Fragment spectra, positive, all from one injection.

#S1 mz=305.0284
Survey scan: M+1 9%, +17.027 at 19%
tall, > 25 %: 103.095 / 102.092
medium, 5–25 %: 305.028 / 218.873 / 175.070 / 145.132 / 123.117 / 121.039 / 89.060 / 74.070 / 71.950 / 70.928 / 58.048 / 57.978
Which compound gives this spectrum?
Composition C10H10KN4O5+; not identified further. Another ion of the same compound would help confirm this. Much of the strong signal is not assigned to this ion. Elutes at 224 s. Collision energy 35.

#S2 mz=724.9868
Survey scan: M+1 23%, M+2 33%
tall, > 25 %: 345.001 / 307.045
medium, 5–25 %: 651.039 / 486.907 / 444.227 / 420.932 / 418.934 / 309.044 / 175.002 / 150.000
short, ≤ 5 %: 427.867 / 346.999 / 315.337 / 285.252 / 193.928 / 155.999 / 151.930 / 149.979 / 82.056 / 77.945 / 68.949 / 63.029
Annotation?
Candidate ion formulas, none certain: C17H19N4O24P2+, score 0.18. Elutes at 219 s. Collision energy 35.

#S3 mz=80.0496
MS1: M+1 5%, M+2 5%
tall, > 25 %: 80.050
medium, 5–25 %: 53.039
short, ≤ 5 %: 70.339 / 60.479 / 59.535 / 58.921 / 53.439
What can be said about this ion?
Composition C5H6N+; not identified further. This scan alone may not settle the call. Estimated probability 0.97. Elutes at 222 s. Collision energy 35.
Peak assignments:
53.039 C4H5+ (HCN lost)
80.050 precursor

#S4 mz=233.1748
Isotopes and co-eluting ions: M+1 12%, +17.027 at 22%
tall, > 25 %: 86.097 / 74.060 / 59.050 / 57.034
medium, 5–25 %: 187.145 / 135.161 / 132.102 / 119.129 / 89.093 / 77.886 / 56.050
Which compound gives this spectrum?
No confident match or formula. Elutes at 218 s. Collision energy 35.

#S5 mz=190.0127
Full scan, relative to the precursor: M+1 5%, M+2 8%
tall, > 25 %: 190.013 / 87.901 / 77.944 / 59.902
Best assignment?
Composition C5H5KN5O+; not identified further. Another ion of the same compound would help confirm this. Elutes at 230 s. Collision energy 35.

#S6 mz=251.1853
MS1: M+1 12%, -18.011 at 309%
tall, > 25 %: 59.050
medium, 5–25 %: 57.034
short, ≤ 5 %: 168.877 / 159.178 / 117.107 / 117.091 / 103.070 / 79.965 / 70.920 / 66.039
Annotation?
[M+H]+ of C12H26O5; a weak lead is Tetrapropylene glycol, CC(O)COC(C)COC(C)COC(C)CO or something close to it. Class: Organooxygen compounds. Estimated probability 0.51. Elutes at 229 s. Collision energy 35.
Possible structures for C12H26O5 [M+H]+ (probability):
Tetrapropylene glycol, CC(O)COC(C)COC(C)COC(C)CO 0.37
CC(O)COCC(C)OC(C)COCC(C)O 0.07
1-[2-[2-(2-hydroxypropoxy)propoxy]propoxy]propan-2-ol, CC(O)COCC(C)OCC(C)OCC(C)O 0.06
3-[3-[3-(3-hydroxypropoxy)propoxy]propoxy]propan-1-ol, OCCCOCCCOCCCOCCCO 0.04
none of these 0.46
Peak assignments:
57.034 C3H5O+ (C9H22O4 lost)
59.050 C3H7O+ (C9H20O4 lost)

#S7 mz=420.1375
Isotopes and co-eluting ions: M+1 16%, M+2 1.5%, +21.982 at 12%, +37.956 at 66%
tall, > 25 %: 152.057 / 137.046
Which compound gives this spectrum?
Unknown. Elutes at 221 s. Collision energy 35.

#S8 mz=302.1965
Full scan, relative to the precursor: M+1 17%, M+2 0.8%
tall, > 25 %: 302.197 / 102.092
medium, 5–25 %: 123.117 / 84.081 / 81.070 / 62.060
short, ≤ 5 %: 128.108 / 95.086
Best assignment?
Tentatively CC1(C)CC(OC(=O)CCC(=O)O)CC(C)(C)N1CCO (C15H27NO5, [M+H]+). Estimated probability 0.65. Elutes at 223 s. Collision energy 35.
Possible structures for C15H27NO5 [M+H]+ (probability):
CC1(C)CC(OC(=O)CCC(=O)O)CC(C)(C)N1CCO 0.65
CC1(C)CC(O)CC(C)(C)N1CCOC(=O)CCC(=O)O 0.05
CCON1C(C)(C)CC(OC(=O)CCC(=O)O)CC1(C)C 0.04
CC(O)N1C(C)(C)CC(OC(=O)CCC(=O)O)CC1(C)C 0.03
none of these 0.23
Peak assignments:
62.060 C2H8NO+
81.070 C6H9+
84.081 C5H10N+
102.092 C5H12NO+
123.117 C9H15+ (C6H13NO5 lost)
128.108 C7H14NO+ (C8H14O4 lost)
302.197 precursor

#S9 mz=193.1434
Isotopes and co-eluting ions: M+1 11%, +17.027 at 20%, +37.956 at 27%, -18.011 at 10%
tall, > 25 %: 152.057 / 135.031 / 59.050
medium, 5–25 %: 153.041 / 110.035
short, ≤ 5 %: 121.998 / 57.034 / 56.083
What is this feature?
C9H21O4+; most likely C9H20O4 as [M+H]+. No structure assigned. Much of the strong signal is not assigned to this ion. Elutes at 231 s. Collision energy 35.

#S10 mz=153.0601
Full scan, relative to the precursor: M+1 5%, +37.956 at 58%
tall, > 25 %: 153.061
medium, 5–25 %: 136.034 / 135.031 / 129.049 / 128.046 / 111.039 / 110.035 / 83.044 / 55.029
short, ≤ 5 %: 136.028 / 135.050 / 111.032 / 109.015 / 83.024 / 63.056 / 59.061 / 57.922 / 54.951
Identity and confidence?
Composition C5H6N5O+; not identified further. The selected precursor is its M+1 isotope peak. Elutes at 229 s. Collision energy 35.

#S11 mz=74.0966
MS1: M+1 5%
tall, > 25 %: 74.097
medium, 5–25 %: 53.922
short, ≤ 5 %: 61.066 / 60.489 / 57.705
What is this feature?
Tentative composition C4H12N+. This scan alone may not settle the call. Elutes at 228 s. Collision energy 35.

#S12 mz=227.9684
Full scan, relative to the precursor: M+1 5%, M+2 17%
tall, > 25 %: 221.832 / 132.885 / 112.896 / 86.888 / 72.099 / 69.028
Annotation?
Reads as inorganic or metal-containing ion. Estimated probability 0.65. Elutes at 229 s. Collision energy 35.

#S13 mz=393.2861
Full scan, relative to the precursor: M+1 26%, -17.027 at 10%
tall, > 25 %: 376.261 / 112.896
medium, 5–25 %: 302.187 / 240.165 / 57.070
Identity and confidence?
[M+NH4]+ of C21H33N3O3; a weak lead is CC(C)(C)C(=O)Nc1cc(NC(=O)C(C)(C)C)cc(NC(=O)C(C)(C)C)c1 or something close to it. Class: Benzene and substituted derivatives. Estimated probability 0.51. Elutes at 227 s. Collision energy 35.
Possible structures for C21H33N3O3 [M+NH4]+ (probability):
CC(C)(C)C(=O)Nc1cc(NC(=O)C(C)(C)C)cc(NC(=O)C(C)(C)C)c1 0.36
none of these 0.64
Peak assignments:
57.070 C4H9+
376.261 C21H34N3O3+ (NH3 lost)

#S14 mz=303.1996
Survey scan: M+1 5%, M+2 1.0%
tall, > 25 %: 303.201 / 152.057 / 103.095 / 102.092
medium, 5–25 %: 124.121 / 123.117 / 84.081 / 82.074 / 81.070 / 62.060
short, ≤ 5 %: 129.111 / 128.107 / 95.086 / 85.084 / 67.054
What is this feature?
Tentatively CC1(C)CC(OC(=O)CCC(=O)O)CC(C)(C)N1CCO (C15H27NO5, [M+H]+). The selected precursor is its M+1 isotope peak. Estimated probability 0.60. Elutes at 224 s. Collision energy 35.

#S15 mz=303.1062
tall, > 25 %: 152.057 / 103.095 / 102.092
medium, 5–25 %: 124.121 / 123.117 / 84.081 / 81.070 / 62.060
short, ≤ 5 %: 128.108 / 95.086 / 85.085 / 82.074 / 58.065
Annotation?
Composition C10H11N10O2+; not identified further. Another ion of the same compound would help confirm this. Much of the strong signal is not assigned to this ion. The spectrum may be mixed. Elutes at 228 s. Collision energy 35.

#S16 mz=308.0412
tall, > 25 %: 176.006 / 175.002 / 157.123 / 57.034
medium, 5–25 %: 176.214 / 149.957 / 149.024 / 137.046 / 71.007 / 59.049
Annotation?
Unassigned. The spectrum may be mixed. Elutes at 219 s. Collision energy 35.

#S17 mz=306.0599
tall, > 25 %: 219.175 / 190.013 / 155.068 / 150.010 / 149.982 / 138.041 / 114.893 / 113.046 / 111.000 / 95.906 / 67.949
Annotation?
Composition C10H13KN5O4+; not identified further. Another ion of the same compound would help confirm this. Elutes at 230 s. Collision energy 35.

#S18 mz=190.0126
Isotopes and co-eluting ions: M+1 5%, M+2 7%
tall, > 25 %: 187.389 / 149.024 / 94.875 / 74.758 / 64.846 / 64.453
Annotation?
Composition C5H5KN5O+; not identified further. Another ion of the same compound would help confirm this. Much of the strong signal is not assigned to this ion. Elutes at 219 s. Collision energy 35.

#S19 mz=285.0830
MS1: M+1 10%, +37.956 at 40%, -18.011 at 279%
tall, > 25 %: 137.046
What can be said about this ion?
Composition C10H13N4O6+; not identified further. Estimated probability 0.95. Elutes at 219 s. Collision energy 35.
Peak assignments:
137.046 C5H5N4O+ (C5H8O5 lost)

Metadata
Sample origin: Vibrio cholerae
Mass spectrometer: Thermo Fusion Orbitrap
Method: hilic pos
Strain: N16961 background
Material: bacterial cells
Run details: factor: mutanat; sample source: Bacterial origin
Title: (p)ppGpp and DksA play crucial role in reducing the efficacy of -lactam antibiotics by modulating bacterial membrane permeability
